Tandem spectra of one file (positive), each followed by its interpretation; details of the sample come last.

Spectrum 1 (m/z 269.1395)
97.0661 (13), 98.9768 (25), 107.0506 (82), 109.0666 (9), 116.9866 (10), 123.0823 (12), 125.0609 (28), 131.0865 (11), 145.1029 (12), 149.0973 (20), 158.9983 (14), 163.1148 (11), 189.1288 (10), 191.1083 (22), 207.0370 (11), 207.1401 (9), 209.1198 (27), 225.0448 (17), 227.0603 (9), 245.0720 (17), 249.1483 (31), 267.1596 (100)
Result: Best ion formula, uncertain: C12H22NaO5+. This ion alone may not settle the call. tR 215 s.

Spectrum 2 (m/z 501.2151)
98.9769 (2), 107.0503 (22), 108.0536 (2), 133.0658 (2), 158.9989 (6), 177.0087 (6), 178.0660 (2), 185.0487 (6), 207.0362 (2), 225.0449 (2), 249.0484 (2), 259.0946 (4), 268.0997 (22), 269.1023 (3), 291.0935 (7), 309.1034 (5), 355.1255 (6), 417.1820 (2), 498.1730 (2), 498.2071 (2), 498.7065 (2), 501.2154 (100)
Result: Reads as calcium adduct ion (CaC18H39NO12+). tR 215 s.

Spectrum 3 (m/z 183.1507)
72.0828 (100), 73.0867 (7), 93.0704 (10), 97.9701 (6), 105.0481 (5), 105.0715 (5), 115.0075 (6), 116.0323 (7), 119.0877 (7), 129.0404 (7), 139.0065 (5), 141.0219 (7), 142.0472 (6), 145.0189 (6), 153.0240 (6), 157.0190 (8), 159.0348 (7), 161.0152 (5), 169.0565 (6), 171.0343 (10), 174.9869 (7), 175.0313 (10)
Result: Best ion formula, uncertain: C10H19N2O+. A better scan would help confirm this. Much of the strong signal is not assigned to this ion. tR 217 s.

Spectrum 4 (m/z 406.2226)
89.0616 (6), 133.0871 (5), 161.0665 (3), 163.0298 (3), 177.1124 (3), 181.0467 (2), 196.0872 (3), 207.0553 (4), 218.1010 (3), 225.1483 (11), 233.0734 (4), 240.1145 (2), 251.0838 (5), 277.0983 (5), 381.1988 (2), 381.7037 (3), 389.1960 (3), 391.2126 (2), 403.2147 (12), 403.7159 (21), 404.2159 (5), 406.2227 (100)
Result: Best ion formula, uncertain: C22H32NO6+. This ion alone may not settle the call. tR 219 s.

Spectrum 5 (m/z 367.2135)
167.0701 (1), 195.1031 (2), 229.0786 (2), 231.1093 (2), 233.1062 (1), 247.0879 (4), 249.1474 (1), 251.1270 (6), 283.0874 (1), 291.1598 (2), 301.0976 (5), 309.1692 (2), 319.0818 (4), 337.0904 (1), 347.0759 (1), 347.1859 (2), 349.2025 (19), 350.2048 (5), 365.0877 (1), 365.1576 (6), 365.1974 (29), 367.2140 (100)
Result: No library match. Ranked ion formulas (unconfirmed): C21H27N4O2+ (52% of fragment height). Losses from the precursor: H2O to 349.2025. tR 226 s.

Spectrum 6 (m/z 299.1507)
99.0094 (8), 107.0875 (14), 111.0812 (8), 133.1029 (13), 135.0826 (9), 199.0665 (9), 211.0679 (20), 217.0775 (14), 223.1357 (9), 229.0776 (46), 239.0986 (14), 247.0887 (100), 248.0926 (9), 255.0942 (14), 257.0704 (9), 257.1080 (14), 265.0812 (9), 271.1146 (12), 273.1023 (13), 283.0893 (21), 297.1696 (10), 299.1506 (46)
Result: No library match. No formula scored well. By mass alone: 107.0875 C8H11+, 99.0094 C4H3O3+. tR 227 s.

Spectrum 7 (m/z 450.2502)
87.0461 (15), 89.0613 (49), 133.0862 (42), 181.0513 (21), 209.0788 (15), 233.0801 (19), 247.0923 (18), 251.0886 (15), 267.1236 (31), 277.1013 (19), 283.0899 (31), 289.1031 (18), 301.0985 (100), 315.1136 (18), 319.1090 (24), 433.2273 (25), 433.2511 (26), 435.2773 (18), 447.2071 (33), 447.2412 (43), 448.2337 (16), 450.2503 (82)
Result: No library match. No formula scored well. Losses from the precursor: NH3 to 433.2273. By mass alone: 89.0613 C4H9O2+. Possible markers: 89.0613 (polyethylene glycol unit). tR 227 s.

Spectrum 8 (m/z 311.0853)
92.0512 (22), 108.0460 (37), 125.0598 (3), 127.0523 (4), 141.0554 (4), 154.0633 (11), 155.0708 (8, C8H11O3+), 156.0137 (42), 156.0792 (100, C11H10N+), 157.0815 (6), 173.0606 (8), 218.0262 (8, C11H8NO2S+ (CH7N3O2 lost)), 230.0835 (5), 245.1070 (12), 311.0854 (19)
Result: [M+H]+ of C12H14N4O4S; a weak lead is Sulfadimethoxine, COc1cc(NS(=O)(=O)c2ccc(N)cc2)nc(OC)n1 or something close to it. This ion alone may not settle the call. tR 230 s.

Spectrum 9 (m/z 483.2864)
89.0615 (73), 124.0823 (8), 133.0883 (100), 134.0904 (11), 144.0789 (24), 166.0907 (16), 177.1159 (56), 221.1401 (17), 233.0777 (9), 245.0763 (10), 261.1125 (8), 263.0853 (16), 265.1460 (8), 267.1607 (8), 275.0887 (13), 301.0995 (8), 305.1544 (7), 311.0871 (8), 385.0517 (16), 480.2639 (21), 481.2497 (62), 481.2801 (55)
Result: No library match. No formula scored well. By mass alone: 89.0615 C4H9O2+. Possible markers: 89.0615 (polyethylene glycol unit). tR 231 s.

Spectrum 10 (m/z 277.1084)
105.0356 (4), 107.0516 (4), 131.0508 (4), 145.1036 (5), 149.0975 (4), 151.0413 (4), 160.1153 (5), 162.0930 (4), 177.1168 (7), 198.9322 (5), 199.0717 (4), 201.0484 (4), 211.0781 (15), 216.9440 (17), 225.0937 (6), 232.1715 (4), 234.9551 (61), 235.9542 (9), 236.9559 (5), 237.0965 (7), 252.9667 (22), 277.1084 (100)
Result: Likely inorganic or metal-containing ion. A better scan would help confirm this. tR 233 s.

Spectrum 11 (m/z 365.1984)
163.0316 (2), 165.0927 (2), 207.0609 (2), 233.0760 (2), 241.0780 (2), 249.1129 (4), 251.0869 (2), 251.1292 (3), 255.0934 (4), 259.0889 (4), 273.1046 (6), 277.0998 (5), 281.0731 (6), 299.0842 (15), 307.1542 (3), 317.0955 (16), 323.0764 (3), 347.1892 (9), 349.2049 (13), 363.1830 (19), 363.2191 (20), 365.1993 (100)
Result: Likely metal adduct ion. tR 237 s.

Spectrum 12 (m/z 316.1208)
95.0878 (3), 105.0354 (51, C7H5O+), 106.0383 (4), 107.0511 (3), 109.0673 (4), 125.0979 (3), 149.0616 (100, C9H9O2+), 150.0655 (12), 173.0999 (5), 193.0444 (3), 229.0791 (5), 233.0822 (4), 245.0750 (4), 245.1062 (4), 247.0904 (8), 259.0912 (3), 261.1076 (3), 263.0807 (3)
Result: Best ion formula, uncertain: C17H18NO5+. A better scan would help confirm this. tR 241 s.

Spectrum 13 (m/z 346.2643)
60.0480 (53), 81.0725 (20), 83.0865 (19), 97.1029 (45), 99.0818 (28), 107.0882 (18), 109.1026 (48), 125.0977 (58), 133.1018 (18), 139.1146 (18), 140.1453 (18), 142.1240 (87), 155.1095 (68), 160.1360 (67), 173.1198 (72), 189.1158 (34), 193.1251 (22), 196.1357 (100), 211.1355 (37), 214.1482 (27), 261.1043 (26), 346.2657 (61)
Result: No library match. No formula scored well. By mass alone: 140.1453 C9H18N+, 109.1026 C8H13+, 97.1029 C7H13+, 83.0865 C6H11+. tR 241 s.

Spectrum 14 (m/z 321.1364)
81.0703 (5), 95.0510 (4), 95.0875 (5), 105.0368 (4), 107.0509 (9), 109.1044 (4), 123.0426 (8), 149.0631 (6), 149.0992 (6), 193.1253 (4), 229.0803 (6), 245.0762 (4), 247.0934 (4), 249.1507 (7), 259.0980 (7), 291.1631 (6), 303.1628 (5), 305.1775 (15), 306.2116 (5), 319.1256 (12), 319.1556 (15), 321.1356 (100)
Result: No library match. No formula scored well. By mass alone: 95.0875 C7H11+, 95.0510 C6H7O+. tR 243 s.

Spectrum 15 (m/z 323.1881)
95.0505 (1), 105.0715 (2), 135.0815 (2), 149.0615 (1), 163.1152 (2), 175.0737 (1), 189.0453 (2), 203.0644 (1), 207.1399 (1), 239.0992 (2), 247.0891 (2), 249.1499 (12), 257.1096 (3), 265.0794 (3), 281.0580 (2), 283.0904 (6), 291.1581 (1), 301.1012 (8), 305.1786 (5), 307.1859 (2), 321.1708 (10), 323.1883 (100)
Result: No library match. No formula scored well. Losses from the precursor: H2O to 305.1786. tR 247 s.

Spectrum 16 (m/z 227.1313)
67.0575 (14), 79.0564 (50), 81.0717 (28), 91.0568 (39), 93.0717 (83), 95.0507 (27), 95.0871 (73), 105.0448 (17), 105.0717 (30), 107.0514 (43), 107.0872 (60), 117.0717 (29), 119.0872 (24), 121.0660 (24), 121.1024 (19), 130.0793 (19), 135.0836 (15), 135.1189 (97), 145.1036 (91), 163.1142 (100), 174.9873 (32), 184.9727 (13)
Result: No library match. No formula scored well. Losses from the precursor: CH2O2 + H2O to 163.1142, C5H8O4 to 95.0871, C6H10O4 to 81.0717. By mass alone: 135.1189 C10H15+, 121.1024 C9H13+, 107.0872 C8H11+, 95.0871 C7H11+, 93.0717 C7H9+, 81.0717 C6H9+. tR 248 s.

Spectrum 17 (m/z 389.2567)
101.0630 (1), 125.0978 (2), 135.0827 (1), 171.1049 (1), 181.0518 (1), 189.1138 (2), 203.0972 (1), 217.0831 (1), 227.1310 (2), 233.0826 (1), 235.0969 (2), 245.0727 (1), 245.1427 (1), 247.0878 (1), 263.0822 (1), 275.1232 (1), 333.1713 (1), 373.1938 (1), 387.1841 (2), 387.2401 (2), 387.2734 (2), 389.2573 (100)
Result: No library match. No formula scored well. By mass alone: 125.0978 C8H13O+. tR 251 s.

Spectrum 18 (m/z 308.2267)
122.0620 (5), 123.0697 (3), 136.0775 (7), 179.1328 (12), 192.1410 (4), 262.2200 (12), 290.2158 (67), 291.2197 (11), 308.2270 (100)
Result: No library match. Ranked ion formulas (unconfirmed): C15H34NO3S+ (79% of fragment height). Losses from the precursor: H2O to 290.2158, CH2O2 to 262.2200. tR 253 s.

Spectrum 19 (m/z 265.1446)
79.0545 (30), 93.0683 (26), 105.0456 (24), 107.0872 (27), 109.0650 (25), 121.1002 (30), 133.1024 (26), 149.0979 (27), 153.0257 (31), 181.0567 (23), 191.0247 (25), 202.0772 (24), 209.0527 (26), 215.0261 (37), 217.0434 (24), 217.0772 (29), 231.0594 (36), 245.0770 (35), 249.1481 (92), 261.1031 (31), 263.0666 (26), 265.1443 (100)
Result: Best ion formula, uncertain: C15H21O4+. Much of the strong signal is not assigned to this ion. tR 256 s.

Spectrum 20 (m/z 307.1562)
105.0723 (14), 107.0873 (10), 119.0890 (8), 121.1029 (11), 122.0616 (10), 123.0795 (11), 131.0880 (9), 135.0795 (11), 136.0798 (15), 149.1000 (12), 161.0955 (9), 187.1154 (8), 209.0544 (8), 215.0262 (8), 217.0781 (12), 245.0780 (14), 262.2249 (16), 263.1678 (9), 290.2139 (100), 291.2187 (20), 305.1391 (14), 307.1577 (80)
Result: Best ion formula, uncertain: C17H23O5+. May be an in-source fragment. Much of the strong signal is not assigned to this ion. tR 257 s.

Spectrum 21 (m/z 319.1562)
95.0865 (10, C7H11+), 105.0329 (9, C7H5O+), 105.0713 (13, C8H9+), 107.0516 (9), 121.0665 (7, C8H9O+), 121.1027 (8, C9H13+), 123.0814 (13, C8H11O+), 125.0975 (11, C8H13O+), 149.0612 (11, C9H9O2+), 150.0679 (9), 163.0803 (8), 189.0417 (7), 195.0700 (7), 203.0706 (100, C12H11O3+), 204.0726 (12), 217.0816 (14), 245.0775 (25), 245.1283 (7), 247.0930 (10), 317.1402 (14), 317.1721 (9), 319.1588 (35)
Result: Best ion formula, uncertain: C18H23O5+. tR 258 s.

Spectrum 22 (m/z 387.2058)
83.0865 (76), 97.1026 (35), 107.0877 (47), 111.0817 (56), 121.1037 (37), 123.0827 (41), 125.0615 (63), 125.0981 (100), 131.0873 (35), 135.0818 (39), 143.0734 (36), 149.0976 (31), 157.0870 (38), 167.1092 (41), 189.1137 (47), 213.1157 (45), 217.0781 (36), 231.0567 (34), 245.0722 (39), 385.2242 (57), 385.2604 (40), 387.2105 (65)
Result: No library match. No formula scored well. By mass alone: 125.0981 C8H13O+, 125.0615 C7H9O2+, 97.1026 C7H13+, 83.0865 C6H11+. tR 261 s.

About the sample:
Instrument: impact
Method: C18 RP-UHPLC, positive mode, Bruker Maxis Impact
Run type: blank
Title: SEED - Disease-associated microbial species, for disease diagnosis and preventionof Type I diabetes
